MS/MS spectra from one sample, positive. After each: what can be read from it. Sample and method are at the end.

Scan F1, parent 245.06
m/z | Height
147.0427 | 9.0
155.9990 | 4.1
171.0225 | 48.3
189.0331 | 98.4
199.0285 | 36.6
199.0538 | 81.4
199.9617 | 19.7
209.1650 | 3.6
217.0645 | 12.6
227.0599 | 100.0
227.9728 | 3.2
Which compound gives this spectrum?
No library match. No confident formula. Observed at 80.9 min.

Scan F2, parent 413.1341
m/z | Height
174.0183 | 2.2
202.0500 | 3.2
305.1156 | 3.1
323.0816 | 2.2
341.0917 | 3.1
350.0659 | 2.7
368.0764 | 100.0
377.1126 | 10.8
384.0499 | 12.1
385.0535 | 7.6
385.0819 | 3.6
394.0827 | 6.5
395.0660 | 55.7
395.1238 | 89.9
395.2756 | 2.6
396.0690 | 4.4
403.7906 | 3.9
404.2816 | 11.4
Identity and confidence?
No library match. No confident formula. Observed at 81.0 min.

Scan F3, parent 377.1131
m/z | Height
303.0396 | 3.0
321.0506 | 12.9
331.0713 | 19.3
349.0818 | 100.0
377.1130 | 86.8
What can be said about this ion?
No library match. No confident formula. Observed at 81.1 min.

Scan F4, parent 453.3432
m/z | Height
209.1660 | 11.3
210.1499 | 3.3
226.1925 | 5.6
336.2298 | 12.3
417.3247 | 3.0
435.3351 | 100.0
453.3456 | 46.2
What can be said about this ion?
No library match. No confident formula. Observed at 81.4 min.

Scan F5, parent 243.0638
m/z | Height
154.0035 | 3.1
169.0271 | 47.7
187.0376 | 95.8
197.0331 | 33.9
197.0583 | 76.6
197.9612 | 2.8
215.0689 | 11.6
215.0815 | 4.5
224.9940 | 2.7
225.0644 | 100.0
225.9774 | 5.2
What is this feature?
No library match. No confident formula. Observed at 81.4 min.

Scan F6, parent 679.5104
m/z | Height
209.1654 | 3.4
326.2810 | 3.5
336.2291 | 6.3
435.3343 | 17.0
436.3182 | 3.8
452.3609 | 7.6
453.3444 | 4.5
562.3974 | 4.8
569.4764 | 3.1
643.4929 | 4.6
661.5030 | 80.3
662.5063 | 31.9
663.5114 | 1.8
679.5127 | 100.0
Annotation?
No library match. No confident formula. Observed at 81.5 min.

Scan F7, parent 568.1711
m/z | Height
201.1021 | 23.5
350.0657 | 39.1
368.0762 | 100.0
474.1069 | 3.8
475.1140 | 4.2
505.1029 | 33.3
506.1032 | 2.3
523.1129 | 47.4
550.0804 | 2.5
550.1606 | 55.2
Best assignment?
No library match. No confident formula. Observed at 81.6 min.

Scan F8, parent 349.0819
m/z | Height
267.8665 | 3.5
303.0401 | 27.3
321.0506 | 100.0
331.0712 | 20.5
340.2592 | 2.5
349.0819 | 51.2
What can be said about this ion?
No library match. No confident formula. Observed at 81.8 min.

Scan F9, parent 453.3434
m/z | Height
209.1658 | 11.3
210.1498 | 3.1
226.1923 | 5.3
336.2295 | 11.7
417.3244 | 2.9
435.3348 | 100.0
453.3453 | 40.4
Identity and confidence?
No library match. No confident formula. Observed at 81.9 min.

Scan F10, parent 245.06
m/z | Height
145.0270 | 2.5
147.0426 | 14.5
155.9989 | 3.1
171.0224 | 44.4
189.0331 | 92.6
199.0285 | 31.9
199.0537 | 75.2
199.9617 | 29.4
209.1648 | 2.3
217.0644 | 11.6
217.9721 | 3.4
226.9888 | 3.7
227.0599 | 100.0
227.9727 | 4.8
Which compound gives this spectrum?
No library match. No confident formula. Observed at 81.9 min.

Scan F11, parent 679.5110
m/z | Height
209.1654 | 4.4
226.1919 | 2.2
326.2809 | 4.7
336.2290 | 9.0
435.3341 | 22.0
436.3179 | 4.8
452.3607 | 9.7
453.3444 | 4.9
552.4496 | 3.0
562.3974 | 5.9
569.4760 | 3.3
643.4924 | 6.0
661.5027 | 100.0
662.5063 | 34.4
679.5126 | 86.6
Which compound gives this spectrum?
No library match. No confident formula. Observed at 82.0 min.

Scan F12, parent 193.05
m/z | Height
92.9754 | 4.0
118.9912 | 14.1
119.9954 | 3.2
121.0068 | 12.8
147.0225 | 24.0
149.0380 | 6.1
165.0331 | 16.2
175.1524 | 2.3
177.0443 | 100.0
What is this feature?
Likely metal adduct ion. Estimated probability 0.74. Observed at 82.1 min.

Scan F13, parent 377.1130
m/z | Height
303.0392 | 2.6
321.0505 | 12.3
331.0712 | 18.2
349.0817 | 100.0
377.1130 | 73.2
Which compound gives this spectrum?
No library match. No confident formula. Observed at 82.1 min.

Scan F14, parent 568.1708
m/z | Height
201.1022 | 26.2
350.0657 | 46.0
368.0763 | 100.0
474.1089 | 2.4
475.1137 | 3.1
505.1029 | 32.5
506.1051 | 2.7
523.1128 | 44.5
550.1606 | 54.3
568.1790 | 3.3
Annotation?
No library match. No confident formula. Observed at 82.1 min.

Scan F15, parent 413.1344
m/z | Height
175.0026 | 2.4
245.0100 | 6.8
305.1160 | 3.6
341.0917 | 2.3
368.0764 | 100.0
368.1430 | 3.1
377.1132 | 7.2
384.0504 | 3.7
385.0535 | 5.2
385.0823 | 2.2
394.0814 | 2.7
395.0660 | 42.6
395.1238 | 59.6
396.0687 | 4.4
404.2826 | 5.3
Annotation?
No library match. No confident formula. Observed at 82.2 min.

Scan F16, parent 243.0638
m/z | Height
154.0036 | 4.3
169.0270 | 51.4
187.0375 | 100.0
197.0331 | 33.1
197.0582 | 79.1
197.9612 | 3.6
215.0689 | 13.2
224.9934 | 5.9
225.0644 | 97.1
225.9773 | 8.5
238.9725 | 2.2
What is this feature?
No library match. No confident formula. Observed at 82.6 min.

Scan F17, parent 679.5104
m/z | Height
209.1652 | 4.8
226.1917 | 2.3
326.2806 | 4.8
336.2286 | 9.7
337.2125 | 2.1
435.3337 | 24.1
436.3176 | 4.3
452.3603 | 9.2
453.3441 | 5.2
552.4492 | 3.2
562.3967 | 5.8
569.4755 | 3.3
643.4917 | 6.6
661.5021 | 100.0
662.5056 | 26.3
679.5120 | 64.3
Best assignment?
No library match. No confident formula. Observed at 82.6 min.

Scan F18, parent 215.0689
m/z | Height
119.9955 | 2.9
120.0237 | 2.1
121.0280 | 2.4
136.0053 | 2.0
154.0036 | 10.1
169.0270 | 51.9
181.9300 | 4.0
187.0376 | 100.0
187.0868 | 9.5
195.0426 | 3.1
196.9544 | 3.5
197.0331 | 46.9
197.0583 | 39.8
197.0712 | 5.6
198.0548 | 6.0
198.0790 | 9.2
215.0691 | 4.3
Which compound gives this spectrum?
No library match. No confident formula. Observed at 82.6 min.

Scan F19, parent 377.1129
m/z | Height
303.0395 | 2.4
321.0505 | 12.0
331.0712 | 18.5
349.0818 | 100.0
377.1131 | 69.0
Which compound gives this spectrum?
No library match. No confident formula. Observed at 82.7 min.

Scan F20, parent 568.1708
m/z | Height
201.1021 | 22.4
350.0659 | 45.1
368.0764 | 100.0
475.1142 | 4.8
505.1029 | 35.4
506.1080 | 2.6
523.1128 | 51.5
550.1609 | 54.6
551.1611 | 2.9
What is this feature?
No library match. No confident formula. Observed at 82.7 min.

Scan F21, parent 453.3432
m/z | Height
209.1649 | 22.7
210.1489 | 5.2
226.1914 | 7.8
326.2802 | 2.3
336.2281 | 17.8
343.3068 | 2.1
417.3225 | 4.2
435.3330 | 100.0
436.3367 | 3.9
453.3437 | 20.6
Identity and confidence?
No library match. No confident formula. Observed at 82.8 min.

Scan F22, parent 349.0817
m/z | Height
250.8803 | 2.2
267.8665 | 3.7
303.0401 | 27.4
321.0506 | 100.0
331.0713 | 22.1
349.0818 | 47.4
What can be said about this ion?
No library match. No confident formula. Observed at 82.9 min.

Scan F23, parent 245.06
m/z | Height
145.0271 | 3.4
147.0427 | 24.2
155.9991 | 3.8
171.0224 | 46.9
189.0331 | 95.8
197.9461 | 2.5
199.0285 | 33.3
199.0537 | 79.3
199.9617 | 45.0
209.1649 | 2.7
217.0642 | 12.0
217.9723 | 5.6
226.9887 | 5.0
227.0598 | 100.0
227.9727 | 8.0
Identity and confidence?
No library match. No confident formula. Observed at 83.0 min.

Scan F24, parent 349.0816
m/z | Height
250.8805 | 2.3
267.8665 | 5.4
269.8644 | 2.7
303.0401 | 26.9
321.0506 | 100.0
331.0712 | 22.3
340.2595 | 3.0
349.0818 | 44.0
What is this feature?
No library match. No confident formula. Observed at 83.4 min.

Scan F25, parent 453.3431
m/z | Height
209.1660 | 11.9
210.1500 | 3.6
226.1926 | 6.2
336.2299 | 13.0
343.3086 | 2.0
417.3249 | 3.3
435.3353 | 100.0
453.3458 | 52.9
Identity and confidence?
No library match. No confident formula. Observed at 83.4 min.

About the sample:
Source given for the study: environmental samples
Mass spectrometer: LTQ Orbitrap Velos Pro
Study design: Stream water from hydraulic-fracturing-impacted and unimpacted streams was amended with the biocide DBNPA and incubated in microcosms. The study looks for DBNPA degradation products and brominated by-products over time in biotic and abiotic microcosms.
Sample: time: day 14; treatment: DBNPA biocide; setting: Alex Branch stream; material: stream water; microcosm type: abiotic; health: hydraulic fracturing impacted
Data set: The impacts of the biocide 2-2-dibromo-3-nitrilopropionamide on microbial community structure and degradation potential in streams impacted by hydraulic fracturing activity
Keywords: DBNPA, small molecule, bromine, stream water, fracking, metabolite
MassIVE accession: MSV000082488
